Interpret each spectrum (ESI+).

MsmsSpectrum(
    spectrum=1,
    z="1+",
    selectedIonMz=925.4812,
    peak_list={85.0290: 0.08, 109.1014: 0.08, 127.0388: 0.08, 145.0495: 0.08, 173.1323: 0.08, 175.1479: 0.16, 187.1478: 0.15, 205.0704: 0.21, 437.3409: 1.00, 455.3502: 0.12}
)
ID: Ion formula probably C47H73O18+. Class: Prenol lipids. Estimated probability 0.78. Retention 5.7 min.
Annotated peaks: m/z 455.3502 C30H47O3+; m/z 437.3409 C30H45O2+; m/z 205.0704 C8H13O6+; m/z 187.1478 C14H19+; m/z 175.1479 C13H19+; m/z 173.1323 C13H17+; m/z 109.1014 C8H13+; m/z 85.0290 C4H5O2+

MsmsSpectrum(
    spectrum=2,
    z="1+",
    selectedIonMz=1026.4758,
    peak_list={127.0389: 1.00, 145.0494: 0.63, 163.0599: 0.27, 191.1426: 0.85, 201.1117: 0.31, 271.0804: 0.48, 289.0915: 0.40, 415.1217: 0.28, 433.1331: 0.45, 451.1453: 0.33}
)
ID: Ion formula probably C46H76NO24+. Estimated probability 0.51. Retention 5.2 min.
Annotated peaks: m/z 451.1453 C18H27O13+; m/z 433.1331 C18H25O12+; m/z 415.1217 C18H23O11+; m/z 289.0915 C12H17O8+; m/z 271.0804 C12H15O7+; m/z 201.1117 C10H17O4+; m/z 191.1426 C13H19O+; m/z 163.0599 C6H11O5+

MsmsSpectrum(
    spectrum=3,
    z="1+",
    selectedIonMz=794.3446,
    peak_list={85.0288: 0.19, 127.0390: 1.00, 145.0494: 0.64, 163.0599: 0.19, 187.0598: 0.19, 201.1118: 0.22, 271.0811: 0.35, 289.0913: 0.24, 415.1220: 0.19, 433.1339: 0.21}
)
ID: Ion formula probably C35H56NO19+. Another ion of the same compound would help confirm this. Estimated probability 0.53. Retention 5.2 min.
Annotated peaks: m/z 433.1339 C18H25O12+; m/z 415.1220 C18H23O11+; m/z 289.0913 C12H17O8+; m/z 271.0811 C12H15O7+; m/z 201.1118 C10H17O4+; m/z 187.0598 C8H11O5+; m/z 163.0599 C6H11O5+; m/z 85.0288 C4H5O2+

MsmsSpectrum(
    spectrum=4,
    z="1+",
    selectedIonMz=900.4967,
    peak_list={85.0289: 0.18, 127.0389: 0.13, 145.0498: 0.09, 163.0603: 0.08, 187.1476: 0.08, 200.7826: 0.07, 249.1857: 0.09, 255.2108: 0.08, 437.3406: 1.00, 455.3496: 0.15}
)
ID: Likely formula C45H70O17 ([M+NH4]+, ion C45H74NO17+). Estimated probability 0.83. Retention 5.4 min.
Annotated peaks: m/z 455.3496 C30H47O3+; m/z 437.3406 C30H45O2+; m/z 255.2108 C19H27+; m/z 249.1857 C16H25O2+; m/z 187.1476 C14H19+; m/z 163.0603 C6H11O5+; m/z 85.0289 C4H5O2+

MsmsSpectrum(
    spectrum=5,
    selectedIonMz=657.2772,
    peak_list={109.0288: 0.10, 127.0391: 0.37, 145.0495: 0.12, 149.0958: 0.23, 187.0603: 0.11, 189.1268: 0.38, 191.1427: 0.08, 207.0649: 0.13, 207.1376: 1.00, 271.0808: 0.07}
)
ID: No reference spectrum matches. Formula candidates: C31H45O15+ (97% of fragment height). Fragments with one fitting formula: 109.0288 C6H5O2+. Retention 5.3 min.

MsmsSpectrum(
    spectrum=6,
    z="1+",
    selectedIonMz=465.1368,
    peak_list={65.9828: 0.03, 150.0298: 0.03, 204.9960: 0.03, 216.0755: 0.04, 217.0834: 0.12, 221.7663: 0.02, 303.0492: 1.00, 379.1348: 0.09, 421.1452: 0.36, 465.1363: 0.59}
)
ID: Ion formula probably C22H25O11+. This scan alone may not settle the call. Estimated probability 0.83. Retention 5.4 min.
Annotated peaks: m/z 465.1363 C22H25O11+ (precursor); m/z 303.0492 C15H11O7+

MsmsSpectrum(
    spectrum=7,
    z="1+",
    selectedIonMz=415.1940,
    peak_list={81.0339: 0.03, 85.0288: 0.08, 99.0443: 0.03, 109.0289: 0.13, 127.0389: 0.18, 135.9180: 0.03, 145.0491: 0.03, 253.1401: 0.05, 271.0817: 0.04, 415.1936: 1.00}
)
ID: Ion formula probably C20H31O9+. This scan alone may not settle the call. Estimated probability 0.62. Retention 5.4 min.
Annotated peaks: m/z 415.1936 C20H31O9+ (precursor); m/z 271.0817 C12H15O7+; m/z 109.0289 C6H5O2+; m/z 99.0443 C5H7O2+; m/z 85.0288 C4H5O2+; m/z 81.0339 C5H5O+

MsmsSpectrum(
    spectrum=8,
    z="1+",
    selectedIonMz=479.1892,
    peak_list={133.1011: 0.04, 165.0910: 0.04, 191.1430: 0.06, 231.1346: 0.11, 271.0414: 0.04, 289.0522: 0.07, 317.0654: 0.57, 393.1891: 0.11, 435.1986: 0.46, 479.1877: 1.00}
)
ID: Likely formula C22H32O10 ([M+Na]+, ion C22H32NaO10+). Estimated probability 0.96. Retention 5.2 min.
Candidates for C22H32O10 [M+Na]+, with the chance of each: 16% CC1=CC(=O)CC(C)(C)C1C=CC(C)OC1OC(COC(=O)CC(=O)O)C(O)C(O)C1O (in silico); 84% something else
Annotated peaks: m/z 479.1877 C22H32NaO10+ (precursor); m/z 435.1986 C21H32NaO8+ (CO2 lost); m/z 393.1891 C19H30NaO7+ (C3H2O3 lost); m/z 289.0522 C9H14NaO9+; m/z 271.0414 C9H12NaO8+; m/z 231.1346 C13H20NaO2+; m/z 191.1430 C13H19O+; m/z 165.0910 C10H13O2+; m/z 133.1011 C10H13+

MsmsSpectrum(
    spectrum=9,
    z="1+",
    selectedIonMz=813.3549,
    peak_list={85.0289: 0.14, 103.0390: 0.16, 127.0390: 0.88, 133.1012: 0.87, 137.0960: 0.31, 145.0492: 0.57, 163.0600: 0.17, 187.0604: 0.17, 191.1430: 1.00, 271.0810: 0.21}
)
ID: Ion formula probably C39H57O18+. Another ion of the same compound would help confirm this. Estimated probability 0.53. Retention 5.1 min.
Annotated peaks: m/z 271.0810 C12H15O7+; m/z 191.1430 C13H19O+; m/z 187.0604 C8H11O5+; m/z 163.0600 C6H11O5+; m/z 137.0960 C9H13O+; m/z 133.1012 C10H13+; m/z 103.0390 C4H7O3+; m/z 85.0289 C4H5O2+

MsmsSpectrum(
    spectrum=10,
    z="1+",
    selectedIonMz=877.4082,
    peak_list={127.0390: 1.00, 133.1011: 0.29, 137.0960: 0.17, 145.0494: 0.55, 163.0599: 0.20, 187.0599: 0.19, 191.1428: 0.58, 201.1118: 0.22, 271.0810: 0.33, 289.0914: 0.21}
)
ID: Ion formula probably C41H65O20+. Estimated probability 0.78. Retention 5.5 min.
Annotated peaks: m/z 289.0914 C12H17O8+; m/z 271.0810 C12H15O7+; m/z 201.1118 C10H17O4+; m/z 191.1428 C13H19O+; m/z 187.0599 C8H11O5+; m/z 163.0599 C6H11O5+; m/z 137.0960 C9H13O+; m/z 133.1011 C10H13+

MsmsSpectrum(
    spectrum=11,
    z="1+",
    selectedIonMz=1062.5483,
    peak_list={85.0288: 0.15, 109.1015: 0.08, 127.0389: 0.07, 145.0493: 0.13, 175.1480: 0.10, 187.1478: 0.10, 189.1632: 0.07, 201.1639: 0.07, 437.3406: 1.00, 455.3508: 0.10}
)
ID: Likely formula C51H80O22 ([M+NH4]+, ion C51H84NO22+). This scan alone may not settle the call. Estimated probability 0.89. Retention 5.6 min.
Annotated peaks: m/z 455.3508 C30H47O3+; m/z 437.3406 C30H45O2+; m/z 201.1639 C15H21+; m/z 189.1632 C14H21+; m/z 187.1478 C14H19+; m/z 175.1480 C13H19+; m/z 109.1015 C8H13+; m/z 85.0288 C4H5O2+

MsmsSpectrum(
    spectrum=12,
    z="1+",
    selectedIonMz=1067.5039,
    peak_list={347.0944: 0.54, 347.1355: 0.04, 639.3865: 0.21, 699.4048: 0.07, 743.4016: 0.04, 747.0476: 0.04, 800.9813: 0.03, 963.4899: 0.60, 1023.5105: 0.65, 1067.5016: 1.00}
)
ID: Ion formula probably C51H80NaO22+. Another ion of the same compound would help confirm this. Estimated probability 0.79. Retention 5.6 min.
Annotated peaks: m/z 1067.5016 C51H80NaO22+ (precursor); m/z 1023.5105 C50H80NaO20+ (CO2 lost); m/z 699.4048 C38H60NaO10+; m/z 347.0944 C12H20NaO10+

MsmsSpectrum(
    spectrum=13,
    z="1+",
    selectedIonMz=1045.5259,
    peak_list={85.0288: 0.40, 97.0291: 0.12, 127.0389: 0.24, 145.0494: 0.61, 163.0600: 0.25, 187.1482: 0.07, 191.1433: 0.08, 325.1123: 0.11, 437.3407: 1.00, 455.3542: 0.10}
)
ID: Likely formula C51H80O22 ([M+H]+, ion C51H81O22+). Class: Prenol lipids. Estimated probability 0.73. Retention 5.4 min.
Annotated peaks: m/z 437.3407 C30H45O2+; m/z 325.1123 C12H21O10+; m/z 191.1433 C13H19O+; m/z 187.1482 C14H19+; m/z 163.0600 C6H11O5+; m/z 97.0291 C5H5O2+; m/z 85.0288 C4H5O2+

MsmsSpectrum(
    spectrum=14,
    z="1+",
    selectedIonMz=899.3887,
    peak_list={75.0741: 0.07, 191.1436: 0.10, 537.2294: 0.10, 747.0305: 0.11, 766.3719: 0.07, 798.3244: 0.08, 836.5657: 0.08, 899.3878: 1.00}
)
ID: Ion formula probably C41H64NaO20+. Another ion of the same compound would help confirm this. Estimated probability 0.76. Retention 5.6 min.
Annotated peaks: m/z 899.3878 C41H64NaO20+ (precursor); m/z 798.3244 C36H55NaO18+•; m/z 766.3719 C37H59NaO15+•; m/z 537.2294 C25H38NaO11+; m/z 191.1436 C13H19O+

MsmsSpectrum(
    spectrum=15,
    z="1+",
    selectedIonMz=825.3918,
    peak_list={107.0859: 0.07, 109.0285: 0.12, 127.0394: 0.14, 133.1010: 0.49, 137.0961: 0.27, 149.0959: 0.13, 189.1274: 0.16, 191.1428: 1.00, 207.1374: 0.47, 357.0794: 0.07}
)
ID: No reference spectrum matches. No formula scored well. Fragments with one fitting formula: 149.0959 C10H13O+, 137.0961 C9H13O+, 133.1010 C10H13+, 109.0285 C6H5O2+, 107.0859 C8H11+. Retention 5.6 min.

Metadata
Organism or sample type: Aechmea nudicaulis
Mass spectrometer: Orbitrap Fusion
Material: stem
Setting: botanical garden, adult live plants
Data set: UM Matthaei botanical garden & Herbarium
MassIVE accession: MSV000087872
